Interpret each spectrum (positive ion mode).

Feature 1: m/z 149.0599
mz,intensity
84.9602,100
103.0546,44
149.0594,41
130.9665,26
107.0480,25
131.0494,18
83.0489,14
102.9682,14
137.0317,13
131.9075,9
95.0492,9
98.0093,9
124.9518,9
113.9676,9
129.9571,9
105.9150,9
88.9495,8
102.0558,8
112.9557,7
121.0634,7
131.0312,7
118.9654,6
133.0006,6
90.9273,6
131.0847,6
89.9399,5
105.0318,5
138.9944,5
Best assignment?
Likely formula C9H8O2 ([M+H]+, ion C9H9O2+). It comes off at 65 s.

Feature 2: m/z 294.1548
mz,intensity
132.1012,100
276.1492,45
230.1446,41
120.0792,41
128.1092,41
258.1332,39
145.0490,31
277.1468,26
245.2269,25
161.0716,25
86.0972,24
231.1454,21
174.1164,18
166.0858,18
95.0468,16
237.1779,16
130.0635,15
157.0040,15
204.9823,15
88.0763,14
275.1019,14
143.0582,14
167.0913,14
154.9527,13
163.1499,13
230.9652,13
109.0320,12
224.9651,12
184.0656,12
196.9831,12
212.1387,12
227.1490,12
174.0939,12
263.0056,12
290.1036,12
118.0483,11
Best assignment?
Best ion formula, uncertain: C12H24NO7+. It comes off at 74 s.

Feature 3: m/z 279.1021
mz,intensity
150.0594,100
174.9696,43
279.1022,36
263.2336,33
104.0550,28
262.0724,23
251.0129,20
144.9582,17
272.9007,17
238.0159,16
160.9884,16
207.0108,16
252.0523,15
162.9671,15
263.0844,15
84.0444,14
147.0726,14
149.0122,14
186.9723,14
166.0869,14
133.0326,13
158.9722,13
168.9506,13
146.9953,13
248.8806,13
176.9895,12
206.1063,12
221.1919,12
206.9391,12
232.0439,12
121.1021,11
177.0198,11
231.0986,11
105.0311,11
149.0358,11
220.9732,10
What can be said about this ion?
Best ion formula, uncertain: C10H19N2O5S+. A better scan would help confirm this. Some main peaks are unassigned, so the spectrum may be mixed. It comes off at 77 s.

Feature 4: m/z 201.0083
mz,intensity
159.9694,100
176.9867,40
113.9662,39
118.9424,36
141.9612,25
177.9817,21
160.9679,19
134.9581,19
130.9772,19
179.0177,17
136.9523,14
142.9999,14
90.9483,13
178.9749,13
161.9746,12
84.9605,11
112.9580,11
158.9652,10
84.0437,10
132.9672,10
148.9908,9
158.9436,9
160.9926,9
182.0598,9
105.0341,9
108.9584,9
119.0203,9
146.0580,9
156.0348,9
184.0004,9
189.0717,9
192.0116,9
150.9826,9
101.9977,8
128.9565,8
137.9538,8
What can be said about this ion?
Likely inorganic or metal-containing ion. (p = 0.65). It comes off at 61 s.

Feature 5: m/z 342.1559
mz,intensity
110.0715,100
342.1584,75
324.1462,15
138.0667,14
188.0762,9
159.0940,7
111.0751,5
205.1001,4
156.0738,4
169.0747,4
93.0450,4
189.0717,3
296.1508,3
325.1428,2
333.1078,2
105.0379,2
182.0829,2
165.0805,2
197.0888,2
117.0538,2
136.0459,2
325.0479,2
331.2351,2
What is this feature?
Composition C17H20N5O3+; not identified further. A better scan would help confirm this. (p = 0.96). It comes off at 96 s.
Annotated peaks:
110.0715 C5H8N3+
138.0667 C6H8N3O+
324.1462 C17H18N5O2+ (loss of H2O)
342.1584 precursor

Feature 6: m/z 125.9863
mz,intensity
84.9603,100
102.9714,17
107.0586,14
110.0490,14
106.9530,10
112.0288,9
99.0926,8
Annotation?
Likely inorganic or metal-containing ion. (p = 0.80). It comes off at 92 s.

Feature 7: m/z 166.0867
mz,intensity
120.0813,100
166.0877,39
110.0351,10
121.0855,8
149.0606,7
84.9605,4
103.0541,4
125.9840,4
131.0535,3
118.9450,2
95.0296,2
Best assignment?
[M+H]+ of C9H11NO2, probably Phenylalanine, NC(Cc1ccccc1)C(=O)O. A better scan would help confirm this. (p = 0.84). It comes off at 95 s.
Possible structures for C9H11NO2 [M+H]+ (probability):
0.84 Phenylalanine, NC(Cc1ccccc1)C(=O)O
0.16 none of these
Annotated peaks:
103.0541 C8H7+ (loss of CH5NO2)
120.0813 C8H10N+ phenylalanine immonium
149.0606 C9H9O2+ (loss of NH3)
166.0877 precursor

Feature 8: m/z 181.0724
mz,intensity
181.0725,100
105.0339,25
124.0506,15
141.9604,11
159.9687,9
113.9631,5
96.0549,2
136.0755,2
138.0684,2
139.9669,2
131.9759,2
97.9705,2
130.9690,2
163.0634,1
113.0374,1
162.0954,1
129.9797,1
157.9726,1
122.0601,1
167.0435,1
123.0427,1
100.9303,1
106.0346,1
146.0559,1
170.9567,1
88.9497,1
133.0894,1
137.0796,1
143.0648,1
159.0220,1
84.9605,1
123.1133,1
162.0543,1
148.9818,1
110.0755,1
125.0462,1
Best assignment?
Composition C7H9N4O2+; not identified further. It comes off at 96 s.

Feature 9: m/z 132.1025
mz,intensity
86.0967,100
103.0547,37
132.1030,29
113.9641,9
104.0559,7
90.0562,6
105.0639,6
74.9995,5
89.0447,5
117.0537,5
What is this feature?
Tentatively Leucine, CC(C)CC(N)C(=O)O or a related isomer (C6H13NO2, [M+H]+). Likely class: Carboxylic acids and derivatives. (p = 0.59). It comes off at 58 s.
Possible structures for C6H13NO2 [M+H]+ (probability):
0.59 Leucine, CC(C)CC(N)C(=O)O
0.05 Isoleucine, CCC(C)C(N)C(=O)O
0.36 none of these
Annotated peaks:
86.0967 C5H12N+ (loss of CH2O2)
132.1030 precursor

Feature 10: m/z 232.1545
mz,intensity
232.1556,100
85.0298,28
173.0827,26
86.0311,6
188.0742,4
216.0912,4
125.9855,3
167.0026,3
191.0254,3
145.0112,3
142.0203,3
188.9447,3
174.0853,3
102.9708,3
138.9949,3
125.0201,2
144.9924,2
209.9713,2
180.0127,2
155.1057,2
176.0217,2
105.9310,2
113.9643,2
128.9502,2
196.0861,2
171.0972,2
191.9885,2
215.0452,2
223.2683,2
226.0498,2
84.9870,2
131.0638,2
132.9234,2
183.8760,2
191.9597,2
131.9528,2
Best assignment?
Composition C11H22NO4+; not identified further. It comes off at 102 s.

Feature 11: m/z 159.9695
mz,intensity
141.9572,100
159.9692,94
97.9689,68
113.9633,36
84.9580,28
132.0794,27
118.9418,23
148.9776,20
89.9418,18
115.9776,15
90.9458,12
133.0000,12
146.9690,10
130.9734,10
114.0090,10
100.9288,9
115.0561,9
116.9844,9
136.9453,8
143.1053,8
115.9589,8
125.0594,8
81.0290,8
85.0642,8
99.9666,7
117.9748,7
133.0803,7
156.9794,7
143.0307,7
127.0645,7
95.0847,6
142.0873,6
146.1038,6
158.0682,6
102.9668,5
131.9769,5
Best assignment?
Likely inorganic or metal-containing ion. (p = 0.65). It comes off at 76 s.

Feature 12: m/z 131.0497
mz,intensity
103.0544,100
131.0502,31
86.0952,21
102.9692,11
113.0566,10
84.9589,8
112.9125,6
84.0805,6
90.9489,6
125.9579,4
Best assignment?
Losses from the precursor: CO to 103.0544. Fragments with one fitting formula: 103.0544 C8H7+, 84.0805 C5H10N+. It comes off at 73 s.

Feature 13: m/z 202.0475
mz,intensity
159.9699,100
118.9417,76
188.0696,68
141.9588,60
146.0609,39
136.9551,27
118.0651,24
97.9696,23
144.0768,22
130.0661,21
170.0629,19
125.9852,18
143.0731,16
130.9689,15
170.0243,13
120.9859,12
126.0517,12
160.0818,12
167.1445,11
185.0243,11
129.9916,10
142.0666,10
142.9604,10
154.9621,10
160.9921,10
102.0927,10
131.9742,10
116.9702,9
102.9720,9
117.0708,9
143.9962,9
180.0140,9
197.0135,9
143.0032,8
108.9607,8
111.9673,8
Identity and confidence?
Composition C9H9NNaO3+; not identified further. Another ion of the same compound would help confirm this. Some main peaks are unassigned, so the spectrum may be mixed. It comes off at 79 s.

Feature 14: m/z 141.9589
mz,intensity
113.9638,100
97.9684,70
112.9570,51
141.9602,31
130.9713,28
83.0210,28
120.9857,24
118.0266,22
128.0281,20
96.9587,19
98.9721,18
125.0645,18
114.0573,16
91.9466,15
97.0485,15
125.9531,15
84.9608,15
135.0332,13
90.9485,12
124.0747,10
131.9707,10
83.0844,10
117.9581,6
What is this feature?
Likely inorganic or metal-containing ion. (p = 0.65). It comes off at 79 s.

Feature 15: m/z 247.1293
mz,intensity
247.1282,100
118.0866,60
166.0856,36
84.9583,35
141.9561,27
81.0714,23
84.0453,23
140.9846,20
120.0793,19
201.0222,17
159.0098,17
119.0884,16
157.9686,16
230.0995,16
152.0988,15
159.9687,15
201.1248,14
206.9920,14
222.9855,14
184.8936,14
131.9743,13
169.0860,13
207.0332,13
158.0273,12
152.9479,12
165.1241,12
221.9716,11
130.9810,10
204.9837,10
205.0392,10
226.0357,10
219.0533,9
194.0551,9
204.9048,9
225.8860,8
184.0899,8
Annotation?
Best ion formula, uncertain: C10H19N2O5+. It comes off at 75 s.

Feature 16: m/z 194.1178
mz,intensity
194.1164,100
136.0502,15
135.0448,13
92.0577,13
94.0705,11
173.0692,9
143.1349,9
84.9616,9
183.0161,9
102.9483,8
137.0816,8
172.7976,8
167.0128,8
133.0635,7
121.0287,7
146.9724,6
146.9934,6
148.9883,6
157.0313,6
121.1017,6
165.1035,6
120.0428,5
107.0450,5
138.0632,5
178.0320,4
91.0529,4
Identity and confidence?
Best ion formula, uncertain: C11H16NO2+. It comes off at 102 s.

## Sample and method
Source: Homo sapiens
Mass spectrometer: maXis 4G
Preparation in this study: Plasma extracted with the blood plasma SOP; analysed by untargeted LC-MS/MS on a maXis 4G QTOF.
Clinical group: healthy
Material: blood plasma
Dataset: Nobel twin study blood plasma
